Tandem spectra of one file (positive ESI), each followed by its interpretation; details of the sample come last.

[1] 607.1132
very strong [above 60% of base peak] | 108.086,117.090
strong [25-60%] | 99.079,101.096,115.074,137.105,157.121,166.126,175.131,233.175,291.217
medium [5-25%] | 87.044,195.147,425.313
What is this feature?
Fragments with one fitting formula: 101.096 C6H13O+, 87.044 C4H7O2+. It comes off at 9.2 min.

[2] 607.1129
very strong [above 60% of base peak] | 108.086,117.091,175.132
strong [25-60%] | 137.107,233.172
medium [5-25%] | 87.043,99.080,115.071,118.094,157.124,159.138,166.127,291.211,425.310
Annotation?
Fragments with one fitting formula: 137.107 C8H13N2+. It comes off at 9.2 min.

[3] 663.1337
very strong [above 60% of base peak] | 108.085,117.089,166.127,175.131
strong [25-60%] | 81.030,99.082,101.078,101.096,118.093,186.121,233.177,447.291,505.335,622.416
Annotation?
Fragments with one fitting formula: 101.096 C6H13O+. It comes off at 9.2 min.

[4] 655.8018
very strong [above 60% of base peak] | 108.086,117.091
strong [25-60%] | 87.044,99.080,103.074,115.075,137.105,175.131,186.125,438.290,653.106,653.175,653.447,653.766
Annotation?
Fragments with one fitting formula: 117.091 C6H13O2+, 87.044 C4H7O2+. It comes off at 9.2 min.

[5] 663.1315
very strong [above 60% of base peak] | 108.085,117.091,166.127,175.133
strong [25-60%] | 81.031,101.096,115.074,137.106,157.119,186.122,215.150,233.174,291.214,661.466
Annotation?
Fragments with one fitting formula: 137.106 C8H13N2+, 117.091 C6H13O2+, 101.096 C6H13O+. It comes off at 9.2 min.

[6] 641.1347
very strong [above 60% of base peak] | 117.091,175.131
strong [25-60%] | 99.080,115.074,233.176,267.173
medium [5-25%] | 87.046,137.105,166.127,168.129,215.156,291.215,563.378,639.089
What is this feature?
Fragments with one fitting formula: 117.091 C6H13O2+. It comes off at 9.3 min.

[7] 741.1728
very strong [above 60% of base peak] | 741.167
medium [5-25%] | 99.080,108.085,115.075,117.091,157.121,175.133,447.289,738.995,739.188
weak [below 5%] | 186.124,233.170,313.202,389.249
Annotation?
Fragments with one fitting formula: 117.091 C6H13O2+. It comes off at 9.3 min.

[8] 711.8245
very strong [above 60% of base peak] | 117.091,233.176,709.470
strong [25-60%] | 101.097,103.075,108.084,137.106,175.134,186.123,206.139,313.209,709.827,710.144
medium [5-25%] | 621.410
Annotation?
Fragments with one fitting formula: 137.106 C8H13N2+, 117.091 C6H13O2+. It comes off at 9.3 min.

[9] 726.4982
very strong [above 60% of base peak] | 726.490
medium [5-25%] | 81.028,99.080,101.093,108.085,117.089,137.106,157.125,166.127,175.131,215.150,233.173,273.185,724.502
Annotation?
Fragments with one fitting formula: 137.106 C8H13N2+, 99.080 C6H11O+. It comes off at 9.3 min.

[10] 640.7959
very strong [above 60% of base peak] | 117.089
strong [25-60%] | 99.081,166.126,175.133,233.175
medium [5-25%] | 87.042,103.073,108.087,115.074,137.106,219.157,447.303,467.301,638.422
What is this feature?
Fragments with one fitting formula: 137.106 C8H13N2+, 99.081 C6H11O+. It comes off at 9.3 min.

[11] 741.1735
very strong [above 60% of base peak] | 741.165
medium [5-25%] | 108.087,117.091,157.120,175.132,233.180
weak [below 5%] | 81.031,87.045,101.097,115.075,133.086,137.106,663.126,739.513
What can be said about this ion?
Precursor loses C6H6 to 663.126. Fragments with one fitting formula: 137.106 C8H13N2+, 133.086 C6H13O3+, 117.091 C6H13O2+, 115.075 C6H11O2+. Often a marker: 133.086 (polyethylene glycol unit); isomers are possible. It comes off at 9.3 min.

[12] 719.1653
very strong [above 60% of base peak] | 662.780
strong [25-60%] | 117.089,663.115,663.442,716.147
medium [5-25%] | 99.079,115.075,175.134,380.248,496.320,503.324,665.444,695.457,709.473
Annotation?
Fragments with one fitting formula: 115.075 C6H11O2+. It comes off at 9.3 min.

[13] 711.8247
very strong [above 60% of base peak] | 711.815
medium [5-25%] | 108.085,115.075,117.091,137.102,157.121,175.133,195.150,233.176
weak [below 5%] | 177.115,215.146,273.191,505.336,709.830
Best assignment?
Fragments with one fitting formula: 117.091 C6H13O2+. It comes off at 9.3 min.

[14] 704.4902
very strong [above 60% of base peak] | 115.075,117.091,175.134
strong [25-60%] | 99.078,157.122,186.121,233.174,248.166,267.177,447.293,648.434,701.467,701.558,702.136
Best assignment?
Fragments with one fitting formula: 157.122 C9H17O2+, 117.091 C6H13O2+. It comes off at 9.3 min.

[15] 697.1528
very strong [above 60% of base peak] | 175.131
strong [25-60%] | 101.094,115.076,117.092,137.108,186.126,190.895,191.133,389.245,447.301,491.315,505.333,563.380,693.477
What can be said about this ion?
Fragments with one fitting formula: 137.108 C8H13N2+. It comes off at 9.3 min.

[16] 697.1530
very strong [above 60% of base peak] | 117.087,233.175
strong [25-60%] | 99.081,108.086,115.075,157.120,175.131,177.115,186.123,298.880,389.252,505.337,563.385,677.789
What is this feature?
Fragments with one fitting formula: 115.075 C6H11O2+, 99.081 C6H11O+. It comes off at 9.3 min.

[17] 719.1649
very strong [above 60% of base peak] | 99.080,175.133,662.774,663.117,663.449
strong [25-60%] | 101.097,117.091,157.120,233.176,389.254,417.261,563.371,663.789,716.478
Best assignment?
Fragments with one fitting formula: 117.091 C6H13O2+. It comes off at 9.3 min.

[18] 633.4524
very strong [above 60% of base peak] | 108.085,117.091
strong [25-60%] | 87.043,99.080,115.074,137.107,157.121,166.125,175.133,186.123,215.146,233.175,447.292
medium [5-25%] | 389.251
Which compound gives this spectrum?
Fragments with one fitting formula: 137.107 C8H13N2+, 117.091 C6H13O2+, 99.080 C6H11O+. It comes off at 9.3 min.

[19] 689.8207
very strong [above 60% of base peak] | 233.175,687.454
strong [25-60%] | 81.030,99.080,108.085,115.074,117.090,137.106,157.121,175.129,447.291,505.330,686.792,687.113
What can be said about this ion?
Unknown. It comes off at 9.3 min.

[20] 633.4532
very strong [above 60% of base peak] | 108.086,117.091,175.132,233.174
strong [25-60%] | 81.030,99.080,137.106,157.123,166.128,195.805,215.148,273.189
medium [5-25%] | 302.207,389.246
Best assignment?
Fragments with one fitting formula: 137.106 C8H13N2+, 117.091 C6H13O2+, 99.080 C6H11O+. It comes off at 9.3 min.

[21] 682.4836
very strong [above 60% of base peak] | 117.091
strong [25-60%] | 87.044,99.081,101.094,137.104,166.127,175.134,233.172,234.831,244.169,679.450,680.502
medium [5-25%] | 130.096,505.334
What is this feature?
Fragments with one fitting formula: 117.091 C6H13O2+, 87.044 C4H7O2+. It comes off at 9.4 min.

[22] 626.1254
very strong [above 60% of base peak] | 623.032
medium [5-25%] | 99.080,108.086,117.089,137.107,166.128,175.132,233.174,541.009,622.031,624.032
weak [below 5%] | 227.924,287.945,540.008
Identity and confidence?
Fragments with one fitting formula: 137.107 C8H13N2+, 99.080 C6H11O+. It comes off at 9.4 min.

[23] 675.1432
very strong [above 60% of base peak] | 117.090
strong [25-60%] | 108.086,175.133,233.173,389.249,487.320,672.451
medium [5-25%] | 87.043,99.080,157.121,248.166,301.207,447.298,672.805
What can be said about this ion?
Ion formula probably C36H28NaO12+. This scan alone may not settle the call. Much of the strong signal is not assigned to this ion. It comes off at 9.4 min.

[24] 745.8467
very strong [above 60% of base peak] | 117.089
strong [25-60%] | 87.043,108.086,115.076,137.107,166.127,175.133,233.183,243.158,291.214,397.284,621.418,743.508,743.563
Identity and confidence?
Fragments with one fitting formula: 137.107 C8H13N2+, 87.043 C4H7O2+. It comes off at 9.5 min.

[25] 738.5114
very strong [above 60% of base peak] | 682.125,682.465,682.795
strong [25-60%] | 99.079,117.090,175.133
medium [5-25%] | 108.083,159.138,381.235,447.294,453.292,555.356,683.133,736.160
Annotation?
Fragments with one fitting formula: 159.138 C9H19O2+. It comes off at 9.5 min.

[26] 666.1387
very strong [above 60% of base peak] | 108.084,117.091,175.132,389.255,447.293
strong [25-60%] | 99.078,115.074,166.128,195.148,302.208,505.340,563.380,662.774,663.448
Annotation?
Fragments with one fitting formula: 117.091 C6H13O2+. It comes off at 9.5 min.

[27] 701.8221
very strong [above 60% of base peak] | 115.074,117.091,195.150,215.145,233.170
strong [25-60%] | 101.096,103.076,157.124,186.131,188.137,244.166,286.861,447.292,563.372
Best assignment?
Fragments with one fitting formula: 117.091 C6H13O2+, 103.076 C5H11O2+, 101.096 C6H13O+. It comes off at 9.6 min.

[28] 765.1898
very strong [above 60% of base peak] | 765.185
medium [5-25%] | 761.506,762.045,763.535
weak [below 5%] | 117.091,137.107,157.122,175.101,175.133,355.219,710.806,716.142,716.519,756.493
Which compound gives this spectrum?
Fragments with one fitting formula: 137.107 C8H13N2+, 117.091 C6H13O2+. It comes off at 9.7 min.

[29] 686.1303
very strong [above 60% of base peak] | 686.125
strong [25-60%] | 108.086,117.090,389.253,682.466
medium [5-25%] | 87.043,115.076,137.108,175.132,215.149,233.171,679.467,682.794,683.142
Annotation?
Fragments with one fitting formula: 137.108 C8H13N2+, 115.076 C6H11O2+. It comes off at 9.7 min.
